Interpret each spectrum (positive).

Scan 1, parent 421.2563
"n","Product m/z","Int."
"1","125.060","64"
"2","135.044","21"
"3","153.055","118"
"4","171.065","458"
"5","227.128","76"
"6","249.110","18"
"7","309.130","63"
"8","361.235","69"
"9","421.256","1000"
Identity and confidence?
Likely formula C22H38O6 ([M+Na]+, ion C22H38NaO6+). Observed at 5.7 min.
Peak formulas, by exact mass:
- 125.060 C7H9O2+
- 135.044 C8H7O2+
- 153.055 C8H9O3+
- 171.065 C8H11O4+
- 227.128 C12H19O4+ loss of C10H19NaO2
- 309.130 C14H22NaO6+ loss of C8H16
- 361.235 C20H34NaO4+ loss of C2H4O2
- 421.256 C22H38NaO6+ (precursor)

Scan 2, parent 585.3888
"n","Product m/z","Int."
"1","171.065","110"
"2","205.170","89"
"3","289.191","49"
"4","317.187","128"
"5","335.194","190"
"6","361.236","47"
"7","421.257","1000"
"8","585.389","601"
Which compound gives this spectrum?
Best ion formula, uncertain: C32H54N2NaO6+. This ion alone may not settle the call. Observed at 5.7 min.
Peak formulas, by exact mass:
- 171.065 C8H11O4+
- 205.170 C13H21N2+
- 289.191 C17H25N2O2+
- 335.194 C16H28N2NaO4+
- 421.257 C22H38NaO6+ loss of C10H16N2
- 585.389 C32H54N2NaO6+ (precursor)

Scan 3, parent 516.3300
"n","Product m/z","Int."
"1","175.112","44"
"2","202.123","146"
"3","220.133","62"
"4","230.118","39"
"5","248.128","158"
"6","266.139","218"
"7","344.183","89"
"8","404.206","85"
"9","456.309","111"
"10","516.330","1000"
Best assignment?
Neutral losses: C2H4O2 to 456.309. Ranked ion formulas (unconfirmed): C23H51NO9P+ (score 0.29, explains 95%); C28H47NNaO6+ (score 0.10, explains 100%). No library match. Observed at 5.7 min.

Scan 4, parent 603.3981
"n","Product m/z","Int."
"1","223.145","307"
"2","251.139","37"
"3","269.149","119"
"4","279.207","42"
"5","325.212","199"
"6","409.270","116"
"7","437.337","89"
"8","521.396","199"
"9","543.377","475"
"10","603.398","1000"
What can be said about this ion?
Best ion formula, uncertain: C32H56N2NaO7+. Observed at 5.7 min.
Peak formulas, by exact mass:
- 251.139 C13H19N2O3+
- 279.207 C16H27N2O2+
- 543.377 C30H52N2NaO5+ loss of C2H4O2
- 603.398 C32H56N2NaO7+ (precursor)

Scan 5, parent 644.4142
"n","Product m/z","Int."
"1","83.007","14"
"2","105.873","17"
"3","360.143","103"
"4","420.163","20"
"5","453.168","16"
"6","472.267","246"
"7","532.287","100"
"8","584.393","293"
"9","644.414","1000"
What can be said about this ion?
Neutral losses: C2H4O2 to 584.393. Ranked ion formulas (unconfirmed): C30H63NO11P+ (score 0.43, explains 83%); C35H59NNaO8+ (score 0.20, explains 83%). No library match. Observed at 5.8 min.

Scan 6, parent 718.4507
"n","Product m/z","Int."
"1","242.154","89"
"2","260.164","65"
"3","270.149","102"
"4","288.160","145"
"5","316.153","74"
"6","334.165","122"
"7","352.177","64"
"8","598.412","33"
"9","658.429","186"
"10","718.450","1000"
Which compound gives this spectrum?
Neutral losses: C2H4O2 to 658.429. Ranked ion formulas (unconfirmed): C40H64NO10+ (score 0.11, explains 92%). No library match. Observed at 5.8 min.

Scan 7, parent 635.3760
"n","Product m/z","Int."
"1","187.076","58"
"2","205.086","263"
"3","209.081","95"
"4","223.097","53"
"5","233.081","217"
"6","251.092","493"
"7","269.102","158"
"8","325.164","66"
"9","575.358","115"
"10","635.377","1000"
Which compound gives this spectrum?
Best ion formula, uncertain: C33H56NaO10+. A better scan would help confirm this. Observed at 5.8 min.
Peak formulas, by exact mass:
- 187.076 C12H11O2+
- 205.086 C12H13O3+
- 209.081 C11H13O4+
- 223.097 C12H15O4+
- 233.081 C13H13O4+
- 251.092 C13H15O5+
- 269.102 C13H17O6+
- 635.377 C33H56NaO10+ (precursor)

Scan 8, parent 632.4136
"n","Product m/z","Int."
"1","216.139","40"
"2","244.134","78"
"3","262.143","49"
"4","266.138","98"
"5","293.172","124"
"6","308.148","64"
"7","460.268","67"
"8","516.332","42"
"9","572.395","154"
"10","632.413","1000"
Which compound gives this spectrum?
Best ion formula, uncertain: C34H59NNaO8+. Observed at 5.8 min.
Peak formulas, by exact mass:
- 216.139 C14H18NO+
- 244.134 C15H18NO2+
- 262.143 C15H20NO3+
- 266.138 C14H20NO4+
- 293.172 C15H26NaO4+
- 460.268 C24H39NNaO6+ loss of C10H20O2
- 516.332 C28H47NNaO6+ loss of C6H12O2
- 632.413 C34H59NNaO8+ (precursor)

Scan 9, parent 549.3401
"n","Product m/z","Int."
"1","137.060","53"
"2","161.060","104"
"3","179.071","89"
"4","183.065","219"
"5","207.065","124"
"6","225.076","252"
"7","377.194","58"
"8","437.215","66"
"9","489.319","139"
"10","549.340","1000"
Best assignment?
Neutral losses: C2H4O2 to 489.319. Ranked ion formulas (unconfirmed): C29H50NaO8+ (score 0.09, explains 97%). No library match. Observed at 5.8 min.

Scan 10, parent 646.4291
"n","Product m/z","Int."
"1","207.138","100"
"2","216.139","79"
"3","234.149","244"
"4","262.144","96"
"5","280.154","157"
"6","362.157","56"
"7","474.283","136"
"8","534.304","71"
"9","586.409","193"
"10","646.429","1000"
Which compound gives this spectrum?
Likely formula C35H61NO8 ([M+Na]+, ion C35H61NNaO8+). Observed at 5.8 min.
Peak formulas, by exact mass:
- 207.138 C13H19O2+
- 216.139 C14H18NO+
- 234.149 C14H20NO2+
- 262.144 C15H20NO3+
- 280.154 C15H22NO4+
- 362.157 C17H25NNaO6+
- 474.283 C25H41NNaO6+ loss of C10H20O2
- 534.304 C27H45NNaO8+ loss of C8H16
- 586.409 C33H57NNaO6+ loss of C2H4O2
- 646.429 C35H61NNaO8+ (precursor)

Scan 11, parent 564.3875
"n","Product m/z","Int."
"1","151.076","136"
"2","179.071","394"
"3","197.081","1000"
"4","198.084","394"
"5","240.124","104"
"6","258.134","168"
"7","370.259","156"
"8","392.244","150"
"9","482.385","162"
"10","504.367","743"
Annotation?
Likely formula C30H55NO7 ([M+Na]+, ion C30H55NNaO7+). A better scan would help confirm this. Observed at 5.8 min.
Peak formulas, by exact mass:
- 151.076 C9H11O2+
- 179.071 C10H11O3+
- 197.081 C10H13O4+
- 240.124 C12H18NO4+
- 258.134 C12H20NO5+
- 504.367 C28H51NNaO5+ loss of C2H4O2

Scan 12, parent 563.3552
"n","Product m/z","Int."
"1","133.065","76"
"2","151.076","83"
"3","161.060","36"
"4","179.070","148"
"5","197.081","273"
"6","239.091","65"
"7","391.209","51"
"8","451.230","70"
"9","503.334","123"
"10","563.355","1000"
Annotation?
Neutral losses: C2H4O2 to 503.334. No confident formula. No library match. Observed at 5.9 min.

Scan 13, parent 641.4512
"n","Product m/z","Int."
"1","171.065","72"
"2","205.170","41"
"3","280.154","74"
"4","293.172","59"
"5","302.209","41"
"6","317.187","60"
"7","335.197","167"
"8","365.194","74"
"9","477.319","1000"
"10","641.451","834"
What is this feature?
Best ion formula, uncertain: C36H62N2NaO6+. This ion alone may not settle the call. Observed at 5.9 min.
Peak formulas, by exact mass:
- 171.065 C8H11O4+
- 205.170 C13H21N2+
- 280.154 C15H22NO4+
- 302.209 C17H29NNaO2+
- 365.194 C18H30NaO6+
- 477.319 C26H46NaO6+ loss of C10H16N2
- 641.451 C36H62N2NaO6+ (precursor)

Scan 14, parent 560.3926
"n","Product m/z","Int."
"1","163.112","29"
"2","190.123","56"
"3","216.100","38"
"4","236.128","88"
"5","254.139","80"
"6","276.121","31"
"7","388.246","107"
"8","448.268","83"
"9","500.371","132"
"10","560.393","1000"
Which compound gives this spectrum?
Likely formula C31H55NO6 ([M+Na]+, ion C31H55NNaO6+). A better scan would help confirm this. Observed at 5.9 min.
Peak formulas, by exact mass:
- 163.112 C11H15O+
- 190.123 C12H16NO+
- 216.100 C11H15NNaO2+
- 236.128 C13H18NO3+
- 254.139 C13H20NO4+
- 276.121 C13H19NNaO4+
- 388.246 C21H35NNaO4+ loss of C10H20O2
- 448.268 C23H39NNaO6+ loss of C8H16
- 500.371 C29H51NNaO4+ loss of C2H4O2
- 560.393 C31H55NNaO6+ (precursor)

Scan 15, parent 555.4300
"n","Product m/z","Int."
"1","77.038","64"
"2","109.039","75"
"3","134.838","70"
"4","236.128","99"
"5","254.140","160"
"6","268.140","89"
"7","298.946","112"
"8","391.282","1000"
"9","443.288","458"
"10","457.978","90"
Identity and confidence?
By mass alone: 109.039 C5H5N2O+, 77.038 C6H5+. No confident formula. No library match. Observed at 5.9 min.

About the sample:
Organism or sample type: Bacillus subtilis
Acquired on: Q Exactive
Study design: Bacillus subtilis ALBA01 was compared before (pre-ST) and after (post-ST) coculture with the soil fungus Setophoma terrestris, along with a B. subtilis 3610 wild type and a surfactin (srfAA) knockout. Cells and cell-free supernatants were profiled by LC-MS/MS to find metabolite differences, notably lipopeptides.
Preparation in this study: Cultures in LB at 30 C for 18 h; cells quenched in cold methanol, sonicated, dried, resuspended in 50% methanol with 1% formic acid; C18 Kinetex column, Q-Exactive positive DDA, resolution 17,500.
Medium: LB
Dataset: Bacilus subtilis fungus interaction II
Repository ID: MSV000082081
